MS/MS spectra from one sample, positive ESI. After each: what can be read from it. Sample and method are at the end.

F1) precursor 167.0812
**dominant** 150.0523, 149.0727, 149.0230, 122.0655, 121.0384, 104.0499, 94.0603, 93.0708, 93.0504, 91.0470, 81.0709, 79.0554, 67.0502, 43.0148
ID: Best ion formula, uncertain: C8H11N2O2+. This scan alone may not settle the call. The spectrum may be mixed. It comes off at 1.4 min.

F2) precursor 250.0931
**dominant** 136.0625 [C5H6N5+]
**minor** 218.1317, 67.0167 [C4H3O+]
ID: Ion C10H12N5O3+, likely [M+H]+ of C10H11N5O3; structure open. Estimated probability 0.81. It comes off at 1.5 min.
Ranked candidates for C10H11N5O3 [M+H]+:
- Nc1ncnc2c1ncn2C1C=C(O)C(CO)O1 (in silico), p=12%
- Nc1ncnc2c1ncn2C1OC(CO)C=C1O, p=8%
- Nc1ncnc2c1ncn2C1OC(CO)C2OC21, p=4%
- none of these, p=76%

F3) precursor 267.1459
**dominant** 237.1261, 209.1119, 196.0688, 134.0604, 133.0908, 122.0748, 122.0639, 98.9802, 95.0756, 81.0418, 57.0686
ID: Best ion formula, uncertain: C12H19N4O3+. This scan alone may not settle the call. Some main peaks are unassigned, so the spectrum may be mixed. The spectrum may be mixed. It comes off at 1.4 min.

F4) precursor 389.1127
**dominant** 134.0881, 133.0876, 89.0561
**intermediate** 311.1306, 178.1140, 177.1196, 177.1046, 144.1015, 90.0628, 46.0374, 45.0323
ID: Best ion formula, uncertain: C17H22N2NaO5S+. Another ion of the same compound would help confirm this. The spectrum may be mixed. It comes off at 1.4 min.

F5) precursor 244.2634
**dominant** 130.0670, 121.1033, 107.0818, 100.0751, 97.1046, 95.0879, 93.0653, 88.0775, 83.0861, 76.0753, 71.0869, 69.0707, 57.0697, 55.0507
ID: Best ion formula, uncertain: C15H34NO+. This scan alone may not settle the call. Some main peaks are unassigned, so the spectrum may be mixed. The spectrum may be mixed. It comes off at 1.4 min.

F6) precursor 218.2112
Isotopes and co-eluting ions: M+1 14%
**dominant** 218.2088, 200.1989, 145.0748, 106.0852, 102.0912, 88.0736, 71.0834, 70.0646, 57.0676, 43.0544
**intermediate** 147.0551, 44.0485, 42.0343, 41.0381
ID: Small ions: 106.0852 C4H12NO2+, 44.0485 C2H6N+, 43.0544 C3H7+. It comes off at 1.4 min.

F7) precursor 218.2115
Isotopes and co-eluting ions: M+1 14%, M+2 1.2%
**dominant** 218.2107 [C12H28NO2+ precursor], 200.2028, 145.0731, 106.0851 [C4H12NO2+], 102.0925 [C5H12NO+], 88.0736, 70.0658 [C4H8N+], 57.0697 [C4H9+], 43.0535 [C3H7+]
**intermediate** 147.0550, 71.0846 [C5H11+], 44.0504 [C2H6N+], 42.0361, 41.0390 [C3H5+]
ID: Ion C12H28NO2+, likely [M+H]+ of C12H27NO2; structure open. Likely class: Organonitrogen compounds. Estimated probability 0.91. It comes off at 1.4 min.
Ranked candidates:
- 2-[2-hydroxyethyl(octyl)amino]ethanol, CCCCCCCCN(CCO)CCO as [M+H]+, p=48%
- Dodecanoic acid, CCCCCCCCCCCC(=O)O as [M+NH4]+, p=7%
- none of these, p=45%

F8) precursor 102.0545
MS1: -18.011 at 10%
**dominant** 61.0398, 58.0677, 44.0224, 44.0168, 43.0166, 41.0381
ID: Ion formula C4H8NO2+; adduct and structure open. This scan alone may not settle the call. It comes off at 1.4 min.

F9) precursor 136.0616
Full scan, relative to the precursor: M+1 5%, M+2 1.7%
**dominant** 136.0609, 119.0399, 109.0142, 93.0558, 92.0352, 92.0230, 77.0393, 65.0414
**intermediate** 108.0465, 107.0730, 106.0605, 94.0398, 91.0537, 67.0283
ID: Best ion formula, uncertain: C5H6N5+. Some main peaks are unassigned, so the spectrum may be mixed. It comes off at 1.5 min.

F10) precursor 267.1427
**dominant** 184.0439, 139.0954, 124.0875 [C6H10N3+], 123.0752 [C3H11N2O3+], 122.0686, 105.0312, 98.9802, 81.0684 [C6H9+]
ID: Best ion formula, uncertain: C12H19N4O3+. This scan alone may not settle the call. Estimated probability 0.64. It comes off at 1.4 min.

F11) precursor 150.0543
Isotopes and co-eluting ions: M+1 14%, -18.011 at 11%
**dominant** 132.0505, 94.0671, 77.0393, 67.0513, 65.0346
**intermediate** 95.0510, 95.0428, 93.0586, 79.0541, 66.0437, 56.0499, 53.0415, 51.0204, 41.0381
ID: Ion formula C8H8NO2+; adduct and structure open. This scan alone may not settle the call. Some main peaks are unassigned, so the spectrum may be mixed. It comes off at 1.4 min.

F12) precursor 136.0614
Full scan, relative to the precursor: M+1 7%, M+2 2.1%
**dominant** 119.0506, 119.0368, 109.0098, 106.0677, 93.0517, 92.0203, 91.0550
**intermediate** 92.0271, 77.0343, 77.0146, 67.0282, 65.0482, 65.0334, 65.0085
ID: Small ions: 67.0282 C3H3N2+. It comes off at 1.5 min.

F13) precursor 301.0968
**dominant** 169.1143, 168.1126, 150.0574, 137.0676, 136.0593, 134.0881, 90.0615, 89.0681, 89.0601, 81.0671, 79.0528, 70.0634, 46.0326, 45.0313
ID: Small ions: 89.0601 C4H9O2+, 70.0634 C4H8N+. Often a marker: 89.0601 (polyethylene glycol unit), 70.0634 (proline immonium); isomers are possible. The spectrum may be mixed. It comes off at 1.4 min.

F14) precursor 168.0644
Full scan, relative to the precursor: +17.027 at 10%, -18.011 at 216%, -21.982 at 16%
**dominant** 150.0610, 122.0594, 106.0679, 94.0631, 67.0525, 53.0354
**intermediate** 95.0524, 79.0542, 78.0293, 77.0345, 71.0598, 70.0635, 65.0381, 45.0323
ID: Ion formula C8H10NO3+; adduct and structure open. This scan alone may not settle the call. Some main peaks are unassigned, so the spectrum may be mixed. It comes off at 1.4 min.

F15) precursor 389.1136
**dominant** 311.1409, 90.0656, 89.0602, 45.0333 [C2H5O+]
**intermediate** 177.1086, 134.0850, 133.0829, 88.0473, 46.0365
ID: Ion C17H22N2NaO5S+, likely [M+Na]+ of C17H22N2O5S; structure open. Another ion of the same compound would help confirm this. Estimated probability 0.74. The spectrum may be mixed. It comes off at 1.4 min.

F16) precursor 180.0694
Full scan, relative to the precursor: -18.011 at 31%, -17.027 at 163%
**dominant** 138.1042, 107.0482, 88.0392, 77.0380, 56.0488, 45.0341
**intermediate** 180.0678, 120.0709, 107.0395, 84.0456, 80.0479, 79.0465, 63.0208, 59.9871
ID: Small ions: 88.0392 C3H6NO2+, 56.0488 C3H6N+, 45.0341 C2H5O+. It comes off at 1.5 min.

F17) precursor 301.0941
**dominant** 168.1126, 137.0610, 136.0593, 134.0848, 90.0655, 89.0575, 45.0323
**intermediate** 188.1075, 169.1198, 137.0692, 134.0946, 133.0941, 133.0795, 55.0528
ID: Small ions: 55.0528 C4H7+, 45.0323 C2H5O+. The spectrum may be mixed. It comes off at 1.4 min.

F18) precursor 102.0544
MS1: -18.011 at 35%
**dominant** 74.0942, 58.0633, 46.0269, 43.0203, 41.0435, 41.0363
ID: Ion formula C4H8NO2+; adduct and structure open. This scan alone may not settle the call. Some main peaks are unassigned, so the spectrum may be mixed. It comes off at 1.5 min.

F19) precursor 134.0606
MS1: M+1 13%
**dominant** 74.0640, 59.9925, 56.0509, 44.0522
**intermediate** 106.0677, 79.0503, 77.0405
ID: Ion formula C8H8NO+; adduct and structure open. This scan alone may not settle the call. Some main peaks are unassigned, so the spectrum may be mixed. It comes off at 1.5 min.

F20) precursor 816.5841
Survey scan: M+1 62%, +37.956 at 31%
**dominant** 816.5817 [C48H83NO7P+ precursor], 184.0724 [C5H15NO4P+]
**intermediate** 757.5248
ID: Best ion formula, uncertain: C48H83NO7P+. This scan alone may not settle the call. Estimated probability 0.70. It comes off at 1.4 min.

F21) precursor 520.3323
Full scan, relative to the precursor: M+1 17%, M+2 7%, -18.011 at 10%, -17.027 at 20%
**dominant** 503.3002, 264.2852, 264.2601, 177.1120 [C8H17O4+], 133.0843 [C6H13O3+], 89.0600 [C4H9O2+], 45.0351 [C2H5O+]
**intermediate** 503.3128, 265.1518, 221.1494, 221.1264, 175.1054, 131.0720, 87.0426 [C4H7O2+]
ID: Likely undecaethylene glycol, OCCOCCOCCOCCOCCOCCOCCOCCOCCOCCOCCO or a close isomer (C22H46O12, [M+NH4]+). Likely class: Organooxygen compounds. Estimated probability 0.88. It comes off at 1.5 min.
Ranked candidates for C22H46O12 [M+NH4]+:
- undecaethylene glycol, OCCOCCOCCOCCOCCOCCOCCOCCOCCOCCOCCO, p=44%
- none of these, p=56%

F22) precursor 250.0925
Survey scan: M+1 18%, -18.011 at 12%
**dominant** 136.0609 [C5H6N5+]
**intermediate** 97.0340
ID: Ion C10H12N5O3+, likely [M+H]+ of C10H11N5O3; structure open. This scan alone may not settle the call. Estimated probability 0.79. It comes off at 1.4 min.
Ranked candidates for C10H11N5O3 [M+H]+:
- Nc1ncnc2c1ncn2C1OC(CO)C=C1O, p=9%
- Nc1ncnc2c1ncn2C1C=C(O)C(CO)O1 (in silico), p=5%
- Nc1ncnc2c1ncn2C1OC(CO)C2OC21, p=3%
- none of these, p=83%

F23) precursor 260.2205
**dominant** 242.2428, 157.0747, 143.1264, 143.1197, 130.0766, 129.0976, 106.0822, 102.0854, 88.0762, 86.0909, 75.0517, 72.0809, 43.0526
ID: Small ions: 88.0762 C4H10NO+, 72.0809 C4H10N+, 43.0526 C3H7+. The spectrum may be mixed. It comes off at 1.4 min.

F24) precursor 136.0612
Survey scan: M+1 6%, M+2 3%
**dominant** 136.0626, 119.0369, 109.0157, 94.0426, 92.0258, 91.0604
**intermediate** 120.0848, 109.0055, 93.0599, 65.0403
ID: Ion formula C5H6N5+; adduct and structure open. It comes off at 1.4 min.

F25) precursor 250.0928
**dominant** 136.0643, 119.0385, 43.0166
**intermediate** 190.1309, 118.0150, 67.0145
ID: Ion C10H12N5O3+, likely [M+H]+ of C10H11N5O3; structure open. This scan alone may not settle the call. Estimated probability 0.79. The spectrum may be mixed. It comes off at 1.4 min.
Ranked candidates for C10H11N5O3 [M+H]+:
- Nc1ncnc2c1ncn2C1OC(CO)C=C1O, p=9%
- Nc1ncnc2c1ncn2C1C=C(O)C(CO)O1 (in silico), p=5%
- Nc1ncnc2c1ncn2C1OC(CO)C2OC21, p=3%
- none of these, p=83%

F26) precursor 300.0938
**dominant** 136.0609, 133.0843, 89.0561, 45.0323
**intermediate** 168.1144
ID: Best ion formula, uncertain: C11H16N5O3S+. What was isolated is the M+2 isotope of that ion. Estimated probability 0.87. The spectrum may be mixed. It comes off at 1.4 min.

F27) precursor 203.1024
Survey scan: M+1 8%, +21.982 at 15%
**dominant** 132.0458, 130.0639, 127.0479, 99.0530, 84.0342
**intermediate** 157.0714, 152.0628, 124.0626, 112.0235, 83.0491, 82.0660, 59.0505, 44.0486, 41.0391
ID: Small ions: 82.0660 C5H8N+, 59.0505 C3H7O+, 44.0486 C2H6N+, 41.0391 C3H5+. It comes off at 1.4 min.

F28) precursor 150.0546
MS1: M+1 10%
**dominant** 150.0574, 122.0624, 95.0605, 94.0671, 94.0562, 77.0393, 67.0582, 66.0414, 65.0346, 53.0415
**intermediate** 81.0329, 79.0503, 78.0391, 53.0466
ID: Ion formula C8H8NO2+; adduct and structure open. Some main peaks are unassigned, so the spectrum may be mixed. It comes off at 1.4 min.

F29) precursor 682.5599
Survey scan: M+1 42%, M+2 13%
**dominant** 682.5614 [C40H76NO7+ precursor], 520.4871 [C37H62N+], 504.5179 [C34H66NO+], 502.5156, 502.4809 [C30H64NO4+], 502.4463 [C29H60NO5+], 490.4890, 264.2601
ID: Best ion formula, uncertain: C40H76NO7+. This scan alone may not settle the call. Estimated probability 0.73. It comes off at 1.5 min.

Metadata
Organism: Homo sapiens
Instrument: ABI Sciex 6600 TripleTOF
Sample: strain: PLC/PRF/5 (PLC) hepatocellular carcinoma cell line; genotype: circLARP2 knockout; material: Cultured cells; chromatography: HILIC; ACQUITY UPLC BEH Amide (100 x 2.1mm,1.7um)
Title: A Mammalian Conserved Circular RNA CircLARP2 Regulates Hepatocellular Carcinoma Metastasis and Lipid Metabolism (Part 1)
